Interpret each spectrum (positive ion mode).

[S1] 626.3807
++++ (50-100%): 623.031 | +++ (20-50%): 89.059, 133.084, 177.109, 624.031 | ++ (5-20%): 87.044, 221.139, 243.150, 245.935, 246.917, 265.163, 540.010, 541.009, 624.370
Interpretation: Fragments with one fitting formula: 89.059 C4H9O2+, 87.044 C4H7O2+. No confident formula. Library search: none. RT = 3.6 min

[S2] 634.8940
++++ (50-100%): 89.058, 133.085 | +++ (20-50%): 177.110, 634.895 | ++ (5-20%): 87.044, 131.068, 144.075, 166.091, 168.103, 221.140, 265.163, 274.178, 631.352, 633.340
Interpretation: Fragments with one fitting formula: 168.103 C9H14NO2+, 87.044 C4H7O2+. No confident formula. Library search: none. RT = 3.6 min

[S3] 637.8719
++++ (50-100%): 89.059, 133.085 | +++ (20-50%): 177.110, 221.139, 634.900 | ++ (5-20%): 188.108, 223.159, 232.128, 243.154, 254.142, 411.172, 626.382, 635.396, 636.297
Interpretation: Fragments with one fitting formula: 89.059 C4H9O2+. No confident formula. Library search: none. RT = 3.6 min

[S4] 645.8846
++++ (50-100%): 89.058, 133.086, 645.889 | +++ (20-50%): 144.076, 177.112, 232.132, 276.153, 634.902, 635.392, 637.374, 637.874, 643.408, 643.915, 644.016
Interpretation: Fragments with one fitting formula: 144.076 C5H10N3O2+, 133.086 C6H13O3+. No confident formula. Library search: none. RT = 3.6 min

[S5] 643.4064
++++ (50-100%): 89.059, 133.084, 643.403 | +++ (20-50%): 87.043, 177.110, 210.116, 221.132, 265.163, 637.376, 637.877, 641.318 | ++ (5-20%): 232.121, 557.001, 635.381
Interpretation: Ion formula probably C34H59O11+. This scan alone may not settle the call. Much of the strong signal is not assigned to this ion. RT = 3.6 min

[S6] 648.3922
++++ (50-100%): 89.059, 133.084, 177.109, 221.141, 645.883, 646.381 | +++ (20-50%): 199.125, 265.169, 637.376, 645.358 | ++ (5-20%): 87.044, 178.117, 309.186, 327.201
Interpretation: Ion formula probably C32H58NO12+. This scan alone may not settle the call. RT = 3.6 min

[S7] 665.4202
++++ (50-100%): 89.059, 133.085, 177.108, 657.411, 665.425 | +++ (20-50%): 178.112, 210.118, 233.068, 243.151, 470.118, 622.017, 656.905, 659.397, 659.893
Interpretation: Ion formula probably C32H66KO11+. This scan alone may not settle the call. Much of the strong signal is not assigned to this ion. RT = 3.7 min

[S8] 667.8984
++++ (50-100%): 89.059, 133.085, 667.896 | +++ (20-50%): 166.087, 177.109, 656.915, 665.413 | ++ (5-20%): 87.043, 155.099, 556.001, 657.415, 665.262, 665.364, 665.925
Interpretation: Fragments with one fitting formula: 166.087 C9H12NO2+, 89.059 C4H9O2+. No confident formula. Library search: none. RT = 3.7 min

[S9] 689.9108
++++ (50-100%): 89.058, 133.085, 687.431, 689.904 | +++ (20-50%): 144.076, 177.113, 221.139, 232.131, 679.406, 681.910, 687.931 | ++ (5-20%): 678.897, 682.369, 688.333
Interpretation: Fragments with one fitting formula: 144.076 C5H10N3O2+. No confident formula. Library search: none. RT = 3.7 min

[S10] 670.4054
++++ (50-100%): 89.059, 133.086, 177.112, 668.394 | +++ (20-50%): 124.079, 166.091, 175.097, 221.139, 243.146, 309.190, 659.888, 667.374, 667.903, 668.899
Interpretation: Ion formula probably C31H60NO14+. This scan alone may not settle the call. RT = 3.7 min

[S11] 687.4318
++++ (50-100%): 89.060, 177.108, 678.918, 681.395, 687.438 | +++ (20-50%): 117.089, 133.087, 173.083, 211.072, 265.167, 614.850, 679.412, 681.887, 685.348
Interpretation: Fragments with one fitting formula: 89.060 C4H9O2+. No confident formula. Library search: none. RT = 3.7 min

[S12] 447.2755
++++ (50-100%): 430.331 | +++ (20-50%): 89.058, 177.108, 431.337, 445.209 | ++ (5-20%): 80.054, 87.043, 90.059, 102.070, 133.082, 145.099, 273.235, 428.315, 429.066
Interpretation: Ion formula probably C26H39O6+. This scan alone may not settle the call. Much of the strong signal is not assigned to this ion. RT = 3.7 min

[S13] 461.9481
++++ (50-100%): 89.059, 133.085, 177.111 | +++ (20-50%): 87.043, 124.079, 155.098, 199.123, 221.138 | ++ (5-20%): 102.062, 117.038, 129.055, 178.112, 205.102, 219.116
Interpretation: Fragments with one fitting formula: 129.055 C6H9O3+, 89.059 C4H9O2+, 87.043 C4H7O2+. No confident formula. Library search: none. RT = 3.7 min

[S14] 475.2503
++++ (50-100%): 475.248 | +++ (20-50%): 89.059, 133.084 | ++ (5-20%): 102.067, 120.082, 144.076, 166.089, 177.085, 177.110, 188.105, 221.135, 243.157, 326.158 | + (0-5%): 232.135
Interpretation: Fragments with one fitting formula: 89.059 C4H9O2+. No confident formula. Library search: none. RT = 3.7 min

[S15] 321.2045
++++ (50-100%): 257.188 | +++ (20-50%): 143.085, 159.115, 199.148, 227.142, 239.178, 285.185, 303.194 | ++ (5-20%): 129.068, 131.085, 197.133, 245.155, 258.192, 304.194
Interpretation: Neutral losses: H2O to 303.194, CH2O2 + H2O to 257.188. Likely formula C19H28O4 ([M+H]+, ion C19H29O4+). RT = 3.7 min

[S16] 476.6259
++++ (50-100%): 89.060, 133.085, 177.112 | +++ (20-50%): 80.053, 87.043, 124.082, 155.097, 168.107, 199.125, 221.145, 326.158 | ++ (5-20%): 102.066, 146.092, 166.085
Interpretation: Fragments with one fitting formula: 89.060 C4H9O2+, 87.043 C4H7O2+. No confident formula. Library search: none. RT = 3.7 min

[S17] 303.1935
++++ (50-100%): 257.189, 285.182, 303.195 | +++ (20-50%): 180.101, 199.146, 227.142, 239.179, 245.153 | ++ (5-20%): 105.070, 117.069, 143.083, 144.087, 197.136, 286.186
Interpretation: Neutral losses: H2O to 285.182, CH2O2 to 257.189. Composition C19H27O3+; not identified further. This scan alone may not settle the call. RT = 3.7 min

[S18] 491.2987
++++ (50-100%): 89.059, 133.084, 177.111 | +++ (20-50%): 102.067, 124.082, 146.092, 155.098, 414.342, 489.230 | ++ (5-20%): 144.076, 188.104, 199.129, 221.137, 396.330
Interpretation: Ion formula probably C28H43O7+. This ion alone may not settle the call. Much of the strong signal is not assigned to this ion. RT = 3.8 min

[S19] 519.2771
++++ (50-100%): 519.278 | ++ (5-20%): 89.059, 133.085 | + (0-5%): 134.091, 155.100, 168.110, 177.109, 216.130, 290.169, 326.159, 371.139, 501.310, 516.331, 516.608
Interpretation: Ion formula probably C25H43O11+. This scan alone may not settle the call. RT = 3.8 min

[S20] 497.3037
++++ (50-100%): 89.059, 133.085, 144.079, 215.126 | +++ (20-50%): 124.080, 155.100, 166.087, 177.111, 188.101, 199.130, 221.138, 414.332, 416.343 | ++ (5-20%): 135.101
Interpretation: Fragments with one fitting formula: 135.101 C6H15O3+, 89.059 C4H9O2+. No confident formula. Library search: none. RT = 3.8 min

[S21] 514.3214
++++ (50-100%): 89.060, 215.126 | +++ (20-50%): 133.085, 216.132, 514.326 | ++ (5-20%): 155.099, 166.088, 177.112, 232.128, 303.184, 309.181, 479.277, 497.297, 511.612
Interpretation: Ion formula probably C23H48NO11+. This scan alone may not settle the call. RT = 3.8 min

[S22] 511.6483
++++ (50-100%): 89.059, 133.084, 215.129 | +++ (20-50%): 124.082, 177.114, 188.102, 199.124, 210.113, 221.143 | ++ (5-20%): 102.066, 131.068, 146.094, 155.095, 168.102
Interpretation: Fragments with one fitting formula: 89.059 C4H9O2+. No confident formula. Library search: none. RT = 3.8 min

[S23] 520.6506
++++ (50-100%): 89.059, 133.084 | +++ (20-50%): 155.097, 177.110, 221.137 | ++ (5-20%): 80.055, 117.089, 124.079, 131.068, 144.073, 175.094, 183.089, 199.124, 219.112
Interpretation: Fragments with one fitting formula: 89.059 C4H9O2+. No confident formula. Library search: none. RT = 3.8 min

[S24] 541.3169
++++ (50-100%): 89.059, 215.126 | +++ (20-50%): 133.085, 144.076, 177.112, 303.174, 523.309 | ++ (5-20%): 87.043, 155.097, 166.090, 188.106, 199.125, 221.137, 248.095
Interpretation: Ion formula probably C32H45O7+. This scan alone may not settle the call. RT = 3.8 min

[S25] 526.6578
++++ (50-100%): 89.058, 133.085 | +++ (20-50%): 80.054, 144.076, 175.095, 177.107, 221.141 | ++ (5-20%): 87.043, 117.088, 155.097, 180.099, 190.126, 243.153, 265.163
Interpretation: Fragments with one fitting formula: 144.076 C5H10N3O2+, 87.043 C4H7O2+. No confident formula. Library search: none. RT = 3.8 min

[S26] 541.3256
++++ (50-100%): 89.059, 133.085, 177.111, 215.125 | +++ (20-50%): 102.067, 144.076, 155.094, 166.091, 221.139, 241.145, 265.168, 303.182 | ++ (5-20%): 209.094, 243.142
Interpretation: Ion formula probably C25H49O12+. This scan alone may not settle the call. RT = 3.8 min

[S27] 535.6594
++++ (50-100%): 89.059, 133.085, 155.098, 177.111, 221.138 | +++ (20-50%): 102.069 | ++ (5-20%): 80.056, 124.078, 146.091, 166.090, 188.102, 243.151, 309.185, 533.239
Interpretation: Fragments with one fitting formula: 146.091 C5H12N3O2+, 89.059 C4H9O2+. No confident formula. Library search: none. RT = 3.8 min

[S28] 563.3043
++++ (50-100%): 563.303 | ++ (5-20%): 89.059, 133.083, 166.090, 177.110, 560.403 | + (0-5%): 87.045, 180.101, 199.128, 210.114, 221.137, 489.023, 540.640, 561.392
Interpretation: Composition C25H48NaO12+; not identified further. This ion alone may not settle the call. RT = 3.8 min

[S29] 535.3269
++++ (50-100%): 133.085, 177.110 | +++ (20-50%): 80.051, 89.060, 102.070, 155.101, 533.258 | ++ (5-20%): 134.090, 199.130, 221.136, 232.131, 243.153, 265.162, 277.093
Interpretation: Ion formula probably C30H47O8+. This scan alone may not settle the call. Much of the strong signal is not assigned to this ion. RT = 3.8 min

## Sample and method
Sample origin: Homo sapiens
Acquired on: maXis impact HD
Material: stool (fecal swab)
Method: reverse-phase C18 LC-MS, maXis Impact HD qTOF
Extract: 90% ethanol-water
Title: American Gut Phase 1 - Metabolomics
Repository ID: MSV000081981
